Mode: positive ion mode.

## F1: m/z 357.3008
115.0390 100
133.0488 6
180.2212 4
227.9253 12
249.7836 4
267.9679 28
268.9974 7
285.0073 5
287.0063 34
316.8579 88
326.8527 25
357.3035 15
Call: Tentative composition C21H41O4+. Observed at 30.3 min.

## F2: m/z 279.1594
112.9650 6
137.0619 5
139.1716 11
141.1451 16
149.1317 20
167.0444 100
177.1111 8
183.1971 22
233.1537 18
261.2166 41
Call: Ion formula C16H23O4+; adduct and structure open. This scan alone may not settle the call. Much of the strong signal is not assigned to this ion. Observed at 29.8 min.

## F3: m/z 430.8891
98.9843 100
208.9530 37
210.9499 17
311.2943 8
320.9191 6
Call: Likely inorganic or metal-containing ion. Observed at 30.4 min.

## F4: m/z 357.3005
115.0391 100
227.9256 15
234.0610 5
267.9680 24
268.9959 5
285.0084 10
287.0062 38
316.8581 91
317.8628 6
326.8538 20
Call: Tentative composition C21H41O4+. Much of the strong signal is not assigned to this ion. Observed at 31.6 min.

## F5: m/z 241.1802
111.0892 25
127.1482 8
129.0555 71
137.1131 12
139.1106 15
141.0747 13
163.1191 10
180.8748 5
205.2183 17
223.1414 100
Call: Tentative composition C14H25O3+. This scan alone may not settle the call. Much of the strong signal is not assigned to this ion. Observed at 31.0 min.

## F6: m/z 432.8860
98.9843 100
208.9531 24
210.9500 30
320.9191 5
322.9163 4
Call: Likely inorganic or metal-containing ion. Observed at 31.8 min.

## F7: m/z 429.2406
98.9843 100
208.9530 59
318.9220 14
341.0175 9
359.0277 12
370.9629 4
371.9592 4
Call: Tentative composition C24H38KO4+. This ion alone may not settle the call. Observed at 30.0 min.
Assigned peaks: 98.9843 C2H4KO2+

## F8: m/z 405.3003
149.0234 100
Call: Tentative composition C25H41O4+. This scan alone may not settle the call. Observed at 31.2 min.
Candidates for C25H40O4 [M+H]+, with the chance of each: 0.07 2-(2,14-dimethylpentadecan-4-yloxycarbonyl)benzoic acid, CC(C)CCCCCCCCCC(CC(C)C)OC(=O)c1ccccc1C(=O)O; 0.04 2-(5-ethyl-13-methyltetradecan-7-yl)oxycarbonylbenzoic acid, CCCCC(CC)CC(CCCCCC(C)C)OC(=O)c1ccccc1C(=O)O; 0.04 2-(3,14-dimethylpentadecan-4-yloxycarbonyl)benzoic acid, CCC(C)C(CCCCCCCCCC(C)C)OC(=O)c1ccccc1C(=O)O; 0.04 2-(2-methylhexadecan-8-yloxycarbonyl)benzoic acid, CCCCCCCCC(CCCCCC(C)C)OC(=O)c1ccccc1C(=O)O; 0.04 2-(2-methylhexadecan-4-yloxycarbonyl)benzoic acid, CCCCCCCCCCCCC(CC(C)C)OC(=O)c1ccccc1C(=O)O; 0.77 other
Assigned peaks: 149.0234 C8H5O3+

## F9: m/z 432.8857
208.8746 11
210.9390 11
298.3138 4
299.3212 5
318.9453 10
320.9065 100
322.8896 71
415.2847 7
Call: Likely inorganic or metal-containing ion. This scan alone may not settle the call. Observed at 30.7 min.

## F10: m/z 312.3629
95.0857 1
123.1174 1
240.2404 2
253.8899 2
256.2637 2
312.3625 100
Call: Low-mass fragments fit 95.0857 C7H11+. No confident formula. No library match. Observed at 29.5 min.

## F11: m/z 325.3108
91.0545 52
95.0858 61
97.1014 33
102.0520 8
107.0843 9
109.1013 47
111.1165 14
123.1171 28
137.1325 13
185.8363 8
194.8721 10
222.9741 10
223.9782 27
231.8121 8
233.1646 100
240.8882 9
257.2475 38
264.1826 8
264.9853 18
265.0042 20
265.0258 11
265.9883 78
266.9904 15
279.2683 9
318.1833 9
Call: Neutral losses: C5H8 to 257.2475. Low-mass fragments fit 137.1325 C10H17+, 123.1171 C9H15+, 111.1165 C8H15+, 109.1013 C8H13+, 97.1014 C7H13+, 95.0858 C7H11+, 91.0545 C7H7+. No confident formula. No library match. Observed at 31.8 min.

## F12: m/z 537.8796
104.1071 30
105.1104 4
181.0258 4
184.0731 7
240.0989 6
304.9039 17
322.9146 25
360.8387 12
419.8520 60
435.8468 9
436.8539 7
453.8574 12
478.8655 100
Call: Likely inorganic or metal-containing ion. Observed at 30.4 min.

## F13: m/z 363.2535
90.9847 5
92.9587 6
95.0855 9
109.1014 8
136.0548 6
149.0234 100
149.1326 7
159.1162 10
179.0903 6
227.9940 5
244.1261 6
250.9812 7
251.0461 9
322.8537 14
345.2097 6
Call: Ion C22H35O4+, likely [M+H]+ of C22H34O4; structure open. Class: Benzene and substituted derivatives. Observed at 29.5 min.
Candidates for C22H34O4 [M+H]+, with the chance of each: 0.14 Diheptyl phthalate, CCCCCCCOC(=O)c1ccccc1C(=O)OCCCCCCC; 0.08 Diisoheptyl phthalate, CC(C)CCCCOC(=O)c1ccccc1C(=O)OCCCCC(C)C; 0.03 2-(12-methyltridecoxycarbonyl)benzoic acid, CC(C)CCCCCCCCCCCOC(=O)c1ccccc1C(=O)O; 0.75 other
Assigned peaks: 95.0855 C7H11+; 109.1014 C8H13+; 149.0234 C8H5O3+; 149.1326 C11H17+; 159.1162 C12H15+

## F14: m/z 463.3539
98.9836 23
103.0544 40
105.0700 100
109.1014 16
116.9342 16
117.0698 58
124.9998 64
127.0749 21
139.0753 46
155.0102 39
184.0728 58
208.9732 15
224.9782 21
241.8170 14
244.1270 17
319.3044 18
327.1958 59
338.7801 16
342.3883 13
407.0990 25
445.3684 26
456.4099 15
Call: Low-mass fragments fit 117.0698 C9H9+, 109.1014 C8H13+, 105.0700 C8H9+, 103.0544 C8H7+. No confident formula. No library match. Observed at 31.8 min.

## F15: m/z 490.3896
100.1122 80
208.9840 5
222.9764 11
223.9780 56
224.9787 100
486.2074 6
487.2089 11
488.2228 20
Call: Tentative composition C30H52NO4+. This scan alone may not settle the call. Much of the strong signal is not assigned to this ion. Observed at 29.9 min.

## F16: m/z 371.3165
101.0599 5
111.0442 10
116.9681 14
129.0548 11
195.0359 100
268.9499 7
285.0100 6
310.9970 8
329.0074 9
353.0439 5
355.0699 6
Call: Ion formula C22H43O4+; adduct and structure open. Much of the strong signal is not assigned to this ion. Observed at 30.3 min.

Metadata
Organism: Homo sapiens
MS platform: LTQ Orbitrap Velos
Strain: Calu-3
Material: cultured lung cells, lipid extract
Method: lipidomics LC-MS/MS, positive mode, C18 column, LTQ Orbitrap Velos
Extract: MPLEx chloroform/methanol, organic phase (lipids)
Time: 24 h
Treatment: mock infection
Study: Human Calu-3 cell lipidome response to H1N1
